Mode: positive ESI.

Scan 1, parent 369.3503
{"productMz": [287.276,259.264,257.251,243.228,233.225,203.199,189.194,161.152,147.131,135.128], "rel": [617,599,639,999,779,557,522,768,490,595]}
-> Best ion formula, uncertain: C27H45+. A better scan would help confirm this. Much of the strong signal is not assigned to this ion. Retention time: 29.1 min.

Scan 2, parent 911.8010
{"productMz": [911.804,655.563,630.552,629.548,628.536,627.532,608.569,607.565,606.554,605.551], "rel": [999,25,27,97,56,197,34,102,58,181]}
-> Ion C57H108NaO6+, likely [M+Na]+ of C57H108O6; structure open. Retention time: 29.2 min.
Peak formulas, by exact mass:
- 605.551: C39H73O4+
- 627.532: C39H72NaO4+
- 655.563: C41H76NaO4+
- 911.804: precursor

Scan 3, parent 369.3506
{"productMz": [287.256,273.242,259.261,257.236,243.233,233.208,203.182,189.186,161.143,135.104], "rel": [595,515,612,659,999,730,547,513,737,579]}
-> Best ion formula, uncertain: C27H45+. A better scan would help confirm this. Much of the strong signal is not assigned to this ion. Retention time: 29.3 min.

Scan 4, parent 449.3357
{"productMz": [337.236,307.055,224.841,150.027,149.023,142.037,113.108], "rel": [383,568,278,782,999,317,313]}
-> Best ion formula, uncertain: C26H45N2O4+. A better scan would help confirm this. Retention time: 29.3 min.
Peak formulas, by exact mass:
- 113.108: C6H13N2+
- 142.037: C5H6N2O3+•
- 149.023: C8H5O3+
- 337.236: C20H33O4+

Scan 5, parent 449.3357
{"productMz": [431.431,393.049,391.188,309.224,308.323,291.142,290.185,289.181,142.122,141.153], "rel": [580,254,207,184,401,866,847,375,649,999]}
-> Best ion formula, uncertain: C26H45N2O4+. A better scan would help confirm this. Retention time: 29.3 min.

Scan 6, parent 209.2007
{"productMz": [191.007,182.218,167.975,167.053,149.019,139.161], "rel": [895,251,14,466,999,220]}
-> Composition C13H25N2+; not identified further. A better scan would help confirm this. Much of the strong signal is not assigned to this ion. Retention time: 29.3 min.

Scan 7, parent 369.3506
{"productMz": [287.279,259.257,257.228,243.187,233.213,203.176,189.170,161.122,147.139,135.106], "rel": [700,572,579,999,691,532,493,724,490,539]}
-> Best ion formula, uncertain: C27H45+. A better scan would help confirm this. Much of the strong signal is not assigned to this ion. Retention time: 29.5 min.

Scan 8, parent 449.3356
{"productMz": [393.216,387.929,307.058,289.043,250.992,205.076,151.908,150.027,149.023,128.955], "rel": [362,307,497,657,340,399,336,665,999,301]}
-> Best ion formula, uncertain: C26H45N2O4+. A better scan would help confirm this. Retention time: 29.5 min.

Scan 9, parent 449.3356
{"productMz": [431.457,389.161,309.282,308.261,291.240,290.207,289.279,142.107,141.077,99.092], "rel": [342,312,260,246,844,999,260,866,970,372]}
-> Best ion formula, uncertain: C26H45N2O4+. A better scan would help confirm this. Retention time: 29.5 min.

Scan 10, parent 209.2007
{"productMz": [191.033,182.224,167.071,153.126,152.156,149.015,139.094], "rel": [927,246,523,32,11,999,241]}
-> Composition C13H25N2+; not identified further. A better scan would help confirm this. Much of the strong signal is not assigned to this ion. Retention time: 29.6 min.

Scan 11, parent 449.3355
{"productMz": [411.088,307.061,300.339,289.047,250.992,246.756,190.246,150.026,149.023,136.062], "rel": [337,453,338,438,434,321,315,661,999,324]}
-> Best ion formula, uncertain: C26H45N2O4+. A better scan would help confirm this. Retention time: 29.8 min.

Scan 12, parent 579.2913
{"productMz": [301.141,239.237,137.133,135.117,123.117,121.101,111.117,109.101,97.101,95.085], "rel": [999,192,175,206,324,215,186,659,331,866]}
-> Best ion formula, uncertain: C32H44NaO8+. Retention time: 29.9 min.
Peak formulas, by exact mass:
- 95.085: C7H11+
- 97.101: C7H13+
- 109.101: C8H13+
- 111.117: C8H15+
- 121.101: C9H13+
- 123.117: C9H15+
- 135.117: C10H15+
- 137.133: C10H17+
- 239.237: C16H31O+
- 301.141: C16H22NaO4+

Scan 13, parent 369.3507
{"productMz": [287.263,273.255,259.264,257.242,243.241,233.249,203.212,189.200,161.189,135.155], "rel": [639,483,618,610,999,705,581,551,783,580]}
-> Best ion formula, uncertain: C27H45+. A better scan would help confirm this. Much of the strong signal is not assigned to this ion. Retention time: 29.9 min.

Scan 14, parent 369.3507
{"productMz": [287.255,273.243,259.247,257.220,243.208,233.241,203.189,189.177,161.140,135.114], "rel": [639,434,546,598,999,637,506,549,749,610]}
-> Best ion formula, uncertain: C27H45+. A better scan would help confirm this. Much of the strong signal is not assigned to this ion. Retention time: 30.1 min.

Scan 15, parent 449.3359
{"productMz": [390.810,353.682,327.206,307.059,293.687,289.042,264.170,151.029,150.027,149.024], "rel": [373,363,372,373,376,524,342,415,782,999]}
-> Best ion formula, uncertain: C26H45N2O4+. A better scan would help confirm this. Retention time: 30.1 min.

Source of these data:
Organism: Homo sapiens
Preparation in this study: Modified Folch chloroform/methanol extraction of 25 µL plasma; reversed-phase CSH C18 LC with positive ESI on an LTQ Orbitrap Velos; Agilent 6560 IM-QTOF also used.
Sample metadata: material: plasma; method: LC-MS positive mode, Orbitrap Velos, CSH column; extract: modified Folch chloroform/methanol
Title: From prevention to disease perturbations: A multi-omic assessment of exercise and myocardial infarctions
